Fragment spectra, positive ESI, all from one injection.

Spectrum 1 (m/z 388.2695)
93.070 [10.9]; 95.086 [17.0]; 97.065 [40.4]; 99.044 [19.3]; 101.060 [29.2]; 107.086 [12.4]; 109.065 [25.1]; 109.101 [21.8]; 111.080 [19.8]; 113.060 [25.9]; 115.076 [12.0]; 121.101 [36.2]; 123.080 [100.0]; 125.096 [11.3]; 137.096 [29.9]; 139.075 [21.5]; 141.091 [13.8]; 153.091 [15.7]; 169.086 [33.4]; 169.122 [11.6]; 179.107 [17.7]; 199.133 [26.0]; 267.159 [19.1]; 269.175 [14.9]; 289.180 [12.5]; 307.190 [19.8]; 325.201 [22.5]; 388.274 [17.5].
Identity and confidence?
Ion formula probably C20H38NO6+. This spectrum alone may not be enough to confirm it. RT 6.2 min.
Assigned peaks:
- 93.070 C7H9+
- 95.086 C7H11+
- 97.065 C6H9O+
- 99.044 C5H7O2+
- 101.060 C5H9O2+
- 107.086 C8H11+
- 109.065 C7H9O+
- 109.101 C8H13+
- 111.080 C7H11O+
- 113.060 C6H9O2+
- 115.076 C6H11O2+
- 125.096 C8H13O+
- 139.075 C8H11O2+
- 141.091 C8H13O2+
- 153.091 C9H13O2+
- 169.086 C9H13O3+
- 169.122 C10H17O2+
- 179.107 C11H15O2+
- 199.133 C11H19O3+
- 269.175 C15H25O4+
- 289.180 C18H25O3+
- 307.190 C18H27O4+
- 325.201 C18H29O5+
- 388.274 C20H38NO6+ precursor

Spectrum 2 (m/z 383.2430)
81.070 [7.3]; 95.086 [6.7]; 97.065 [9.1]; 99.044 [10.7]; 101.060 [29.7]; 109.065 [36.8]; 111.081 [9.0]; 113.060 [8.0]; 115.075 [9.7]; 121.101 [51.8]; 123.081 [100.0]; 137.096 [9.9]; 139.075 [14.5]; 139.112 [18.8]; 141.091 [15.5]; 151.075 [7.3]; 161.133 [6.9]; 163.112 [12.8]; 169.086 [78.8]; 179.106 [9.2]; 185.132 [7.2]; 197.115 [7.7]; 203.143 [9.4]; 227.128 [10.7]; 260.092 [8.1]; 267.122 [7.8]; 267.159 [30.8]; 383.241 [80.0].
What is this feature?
Ranked ion formulas (unconfirmed): C21H35O6+ 0.86. If C21H35O6+: peaks explained: 267.159 C15H23O4+, 267.122 C14H19O5+, 227.128 C12H19O4+, 203.143 C14H19O+, 185.132 C14H17+, 179.106 C11H15O2+, 169.086 C9H13O3+, 163.112 C11H15O+, 161.133 C12H17+, 151.075 C9H11O2+, 141.091 C8H13O2+, 139.112 C9H15O+, 139.075 C8H11O2+, 115.075 C6H11O2+, 113.060 C6H9O2+, 111.081 C7H11O+, 109.065 C7H9O+, 101.060 C5H9O2+, 99.044 C5H7O2+, 97.065 C6H9O+, 95.086 C7H11+, 81.070 C6H9+. RT 6.3 min.

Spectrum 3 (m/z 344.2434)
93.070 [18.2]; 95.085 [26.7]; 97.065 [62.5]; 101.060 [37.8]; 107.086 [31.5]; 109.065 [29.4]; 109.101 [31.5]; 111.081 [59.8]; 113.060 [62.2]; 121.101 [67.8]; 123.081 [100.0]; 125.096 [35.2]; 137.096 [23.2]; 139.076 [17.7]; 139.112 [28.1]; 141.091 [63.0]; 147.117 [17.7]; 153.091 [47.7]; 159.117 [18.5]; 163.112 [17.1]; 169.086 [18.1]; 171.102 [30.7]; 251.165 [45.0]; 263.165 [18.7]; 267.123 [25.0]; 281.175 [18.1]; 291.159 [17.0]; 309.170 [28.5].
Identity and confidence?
Ion C18H34NO5+, likely [M+NH4]+ of C18H30O5; structure open. This scan alone may not settle the call. RT 6.2 min.
Assigned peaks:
- 93.070 C7H9+
- 95.085 C7H11+
- 97.065 C6H9O+
- 101.060 C5H9O2+
- 107.086 C8H11+
- 109.065 C7H9O+
- 109.101 C8H13+
- 111.081 C7H11O+
- 113.060 C6H9O2+
- 125.096 C8H13O+
- 139.076 C8H11O2+
- 139.112 C9H15O+
- 141.091 C8H13O2+
- 147.117 C11H15+
- 153.091 C9H13O2+
- 163.112 C11H15O+
- 169.086 C9H13O3+
- 171.102 C9H15O3+
- 251.165 C15H23O3+
- 263.165 C16H23O3+
- 281.175 C16H25O4+

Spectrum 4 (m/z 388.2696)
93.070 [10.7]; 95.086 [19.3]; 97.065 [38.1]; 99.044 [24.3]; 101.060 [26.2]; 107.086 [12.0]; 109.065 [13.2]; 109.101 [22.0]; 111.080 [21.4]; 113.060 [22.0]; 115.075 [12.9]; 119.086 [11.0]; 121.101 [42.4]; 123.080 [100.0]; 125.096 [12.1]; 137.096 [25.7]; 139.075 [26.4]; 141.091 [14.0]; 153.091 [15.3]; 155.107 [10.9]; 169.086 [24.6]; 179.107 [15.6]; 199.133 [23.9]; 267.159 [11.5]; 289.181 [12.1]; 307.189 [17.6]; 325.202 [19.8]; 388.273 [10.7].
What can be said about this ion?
Ion formula probably C20H38NO6+. This spectrum alone may not be enough to confirm it. RT 6.3 min.
Assigned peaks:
- 93.070 C7H9+
- 95.086 C7H11+
- 97.065 C6H9O+
- 99.044 C5H7O2+
- 101.060 C5H9O2+
- 107.086 C8H11+
- 109.065 C7H9O+
- 109.101 C8H13+
- 111.080 C7H11O+
- 113.060 C6H9O2+
- 115.075 C6H11O2+
- 119.086 C9H11+
- 125.096 C8H13O+
- 139.075 C8H11O2+
- 141.091 C8H13O2+
- 153.091 C9H13O2+
- 155.107 C9H15O2+
- 169.086 C9H13O3+
- 179.107 C11H15O2+
- 199.133 C11H19O3+
- 289.181 C18H25O3+
- 325.202 C18H29O5+
- 388.273 C20H38NO6+ precursor

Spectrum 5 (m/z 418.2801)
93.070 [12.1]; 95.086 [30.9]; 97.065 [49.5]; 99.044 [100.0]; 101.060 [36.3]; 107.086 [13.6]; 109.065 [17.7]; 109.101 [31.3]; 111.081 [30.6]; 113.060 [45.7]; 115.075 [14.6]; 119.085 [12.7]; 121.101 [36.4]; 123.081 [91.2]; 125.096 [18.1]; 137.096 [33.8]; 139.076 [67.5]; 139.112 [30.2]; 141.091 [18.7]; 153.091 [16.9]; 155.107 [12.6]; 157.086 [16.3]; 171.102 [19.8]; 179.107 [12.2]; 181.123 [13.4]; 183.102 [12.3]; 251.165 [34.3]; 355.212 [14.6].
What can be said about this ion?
Ion C21H40NO7+, likely [M+NH4]+ of C21H36O7; structure open. RT 6.3 min.
Assigned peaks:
- 93.070 C7H9+
- 95.086 C7H11+
- 97.065 C6H9O+
- 99.044 C5H7O2+
- 101.060 C5H9O2+
- 107.086 C8H11+
- 109.065 C7H9O+
- 109.101 C8H13+
- 111.081 C7H11O+
- 113.060 C6H9O2+
- 115.075 C6H11O2+
- 119.085 C9H11+
- 125.096 C8H13O+
- 139.076 C8H11O2+
- 139.112 C9H15O+
- 141.091 C8H13O2+
- 153.091 C9H13O2+
- 155.107 C9H15O2+
- 157.086 C8H13O3+
- 171.102 C9H15O3+
- 179.107 C11H15O2+
- 181.123 C11H17O2+
- 183.102 C10H15O3+
- 355.212 C19H31O6+

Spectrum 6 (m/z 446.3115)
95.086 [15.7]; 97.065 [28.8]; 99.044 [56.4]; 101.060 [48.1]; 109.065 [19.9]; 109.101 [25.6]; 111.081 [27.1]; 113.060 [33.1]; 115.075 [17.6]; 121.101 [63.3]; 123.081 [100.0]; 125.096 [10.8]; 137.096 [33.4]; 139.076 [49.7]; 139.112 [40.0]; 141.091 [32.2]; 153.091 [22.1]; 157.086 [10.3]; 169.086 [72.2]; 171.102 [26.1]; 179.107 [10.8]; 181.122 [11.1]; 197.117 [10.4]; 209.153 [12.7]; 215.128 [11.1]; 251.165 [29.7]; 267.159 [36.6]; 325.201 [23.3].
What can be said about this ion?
Low-mass fragments fit 171.102 C9H15O3+, 169.086 C9H13O3+, 157.086 C8H13O3+, 153.091 C9H13O2+, 141.091 C8H13O2+, 139.112 C9H15O+, 139.076 C8H11O2+, 125.096 C8H13O+, 115.075 C6H11O2+, 113.060 C6H9O2+, 111.081 C7H11O+, 109.101 C8H13+, 109.065 C7H9O+, 101.060 C5H9O2+, 99.044 C5H7O2+, 97.065 C6H9O+, 95.086 C7H11+. Ranked ion formulas (unconfirmed): C23H44NO7+ 0.49. RT 6.2 min.

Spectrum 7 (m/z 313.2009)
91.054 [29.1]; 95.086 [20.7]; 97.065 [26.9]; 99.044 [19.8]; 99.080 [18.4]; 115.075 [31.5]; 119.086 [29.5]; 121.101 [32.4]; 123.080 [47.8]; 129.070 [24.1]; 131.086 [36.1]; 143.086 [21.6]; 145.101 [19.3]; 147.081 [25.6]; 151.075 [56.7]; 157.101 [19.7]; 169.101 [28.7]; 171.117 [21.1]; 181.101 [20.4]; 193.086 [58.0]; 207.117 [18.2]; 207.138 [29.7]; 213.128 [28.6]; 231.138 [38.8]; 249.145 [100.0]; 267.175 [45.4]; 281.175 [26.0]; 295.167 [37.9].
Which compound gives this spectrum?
Ion C17H29O5+, likely [M+H]+ of C17H28O5; structure open. This scan alone may not settle the call. RT 6.2 min.
Possible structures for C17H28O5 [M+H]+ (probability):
- Arteether, CCOC1OC2OC3(C)CCC4C(C)CCC(C1C)C24OO3 9%
- methyl 9-(2-methoxy-3,4-dimethyl-5-oxofuran-2-yl)nonanoate, COC(=O)CCCCCCCCC1(OC)OC(=O)C(C)=C1C 8%
- none of these 83%
Assigned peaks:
- 91.054 C7H7+
- 95.086 C7H11+
- 97.065 C6H9O+
- 99.044 C5H7O2+
- 99.080 C6H11O+
- 115.075 C6H11O2+
- 119.086 C9H11+
- 129.070 C10H9+
- 131.086 C10H11+
- 143.086 C11H11+
- 145.101 C11H13+
- 147.081 C10H11O+
- 151.075 C9H11O2+
- 157.101 C12H13+
- 169.101 C13H13+
- 171.117 C13H15+
- 181.101 C14H13+
- 207.138 C13H19O2+
- 213.128 C15H17O+
- 231.138 C15H19O2+
- 281.175 C16H25O4+

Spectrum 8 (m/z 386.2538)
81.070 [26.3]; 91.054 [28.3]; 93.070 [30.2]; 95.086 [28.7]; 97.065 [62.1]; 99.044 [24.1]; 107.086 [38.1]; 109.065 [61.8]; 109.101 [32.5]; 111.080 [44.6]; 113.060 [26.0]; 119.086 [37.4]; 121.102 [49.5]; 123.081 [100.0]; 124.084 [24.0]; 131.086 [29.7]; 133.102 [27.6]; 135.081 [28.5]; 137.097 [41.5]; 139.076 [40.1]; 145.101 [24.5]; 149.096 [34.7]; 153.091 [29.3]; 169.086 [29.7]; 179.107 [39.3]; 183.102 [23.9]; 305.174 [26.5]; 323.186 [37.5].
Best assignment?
Ion C20H36NO6+, likely [M+NH4]+ of C20H32O6; structure open. RT 6.3 min.
Assigned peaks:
- 81.070 C6H9+
- 91.054 C7H7+
- 93.070 C7H9+
- 95.086 C7H11+
- 97.065 C6H9O+
- 99.044 C5H7O2+
- 107.086 C8H11+
- 109.065 C7H9O+
- 109.101 C8H13+
- 111.080 C7H11O+
- 113.060 C6H9O2+
- 119.086 C9H11+
- 131.086 C10H11+
- 135.081 C9H11O+
- 139.076 C8H11O2+
- 145.101 C11H13+
- 149.096 C10H13O+
- 153.091 C9H13O2+
- 169.086 C9H13O3+
- 179.107 C11H15O2+
- 183.102 C10H15O3+
- 305.174 C18H25O4+
- 323.186 C18H27O5+

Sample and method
Organism or sample type: Pseudo-nitzschia cuspidata
Instrument: Q Exactive
Sample metadata: method: Q Exactive; treatment: jasmonic acid
Study: 220420 PcuspJA EnvMetabOrbi
